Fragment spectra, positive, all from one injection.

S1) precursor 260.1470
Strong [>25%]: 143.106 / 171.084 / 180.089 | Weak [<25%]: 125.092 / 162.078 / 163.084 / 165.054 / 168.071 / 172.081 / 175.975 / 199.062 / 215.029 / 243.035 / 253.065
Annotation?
Best ion formula, uncertain: C12H22NO5+. This spectrum alone may not be enough to confirm it. Much of the strong signal is not assigned to this ion. tR 1.5 min.

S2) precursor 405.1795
Strong [>25%]: 245.068 [C16H9N2O+] / 263.079 [C16H11N2O2+] / 359.174 [C23H23N2O2+ loss of CH2O2] | Weak [<25%]: 163.072 [C5H11N2O4+] / 183.094 / 199.065 / 217.075 [C15H9N2+] / 229.060 [C12H9N2O3+] / 235.081 / 246.060 / 264.084 / 328.058 / 341.162 [C23H21N2O+ loss of CH2O2 + H2O] / 360.173
Best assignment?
Best ion formula, uncertain: C24H25N2O4+. This scan alone may not settle the call. Estimated probability 0.73. tR 1.5 min.

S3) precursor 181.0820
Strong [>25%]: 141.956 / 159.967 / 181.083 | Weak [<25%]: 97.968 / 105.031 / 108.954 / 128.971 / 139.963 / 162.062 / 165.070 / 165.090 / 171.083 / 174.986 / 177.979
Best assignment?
Reads as inorganic or metal-containing ion. This scan alone may not settle the call. Estimated probability 0.71. tR 1.7 min.

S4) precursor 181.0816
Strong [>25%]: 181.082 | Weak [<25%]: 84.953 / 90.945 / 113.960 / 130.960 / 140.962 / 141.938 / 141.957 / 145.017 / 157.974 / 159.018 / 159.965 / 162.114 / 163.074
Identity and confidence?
Reads as inorganic or metal-containing ion. This scan alone may not settle the call. Estimated probability 0.73. tR 1.7 min.

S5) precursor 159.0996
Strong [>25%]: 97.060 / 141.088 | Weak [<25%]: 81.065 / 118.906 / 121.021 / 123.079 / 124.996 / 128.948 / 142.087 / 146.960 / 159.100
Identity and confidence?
Best ion formula, uncertain: C8H15O3+. This scan alone may not settle the call. tR 1.7 min.

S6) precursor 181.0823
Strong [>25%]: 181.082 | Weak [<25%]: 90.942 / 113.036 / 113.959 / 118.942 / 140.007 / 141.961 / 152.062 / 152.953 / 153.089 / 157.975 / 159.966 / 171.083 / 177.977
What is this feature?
Reads as inorganic or metal-containing ion. This scan alone may not settle the call. Estimated probability 0.76. tR 1.7 min.

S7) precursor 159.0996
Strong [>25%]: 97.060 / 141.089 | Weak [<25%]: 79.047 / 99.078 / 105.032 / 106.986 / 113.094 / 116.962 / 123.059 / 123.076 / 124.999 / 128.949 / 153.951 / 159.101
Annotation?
Best ion formula, uncertain: C8H15O3+. This scan alone may not settle the call. tR 1.7 min.

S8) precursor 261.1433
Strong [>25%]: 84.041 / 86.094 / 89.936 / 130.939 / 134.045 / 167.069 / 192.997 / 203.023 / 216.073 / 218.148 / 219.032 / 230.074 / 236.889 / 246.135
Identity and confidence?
Best ion formula, uncertain: C11H21N2O5+. This scan alone may not settle the call. tR 1.8 min.

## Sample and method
Species: Homo sapiens
Acquired on: maXis
Material: skin
Clinical group: healthy
Dataset: DrugMetabolism
Keywords: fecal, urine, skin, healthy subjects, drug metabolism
